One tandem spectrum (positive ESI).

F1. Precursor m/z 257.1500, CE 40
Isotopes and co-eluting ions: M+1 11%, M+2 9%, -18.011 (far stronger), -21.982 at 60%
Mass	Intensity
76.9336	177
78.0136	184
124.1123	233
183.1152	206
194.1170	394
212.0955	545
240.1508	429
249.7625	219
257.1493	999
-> Best ion formula, uncertain: C12H21N2O4+. The call may need more than this one scan. Observed at 21.2 min.

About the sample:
Acquired on: Thermo Q Exactive HF-X Orbitrap
Study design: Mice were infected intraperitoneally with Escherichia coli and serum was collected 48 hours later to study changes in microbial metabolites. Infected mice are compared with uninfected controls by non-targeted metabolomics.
Method: positive ion data-dependent MS/MS
Run type: pooled QC
Sample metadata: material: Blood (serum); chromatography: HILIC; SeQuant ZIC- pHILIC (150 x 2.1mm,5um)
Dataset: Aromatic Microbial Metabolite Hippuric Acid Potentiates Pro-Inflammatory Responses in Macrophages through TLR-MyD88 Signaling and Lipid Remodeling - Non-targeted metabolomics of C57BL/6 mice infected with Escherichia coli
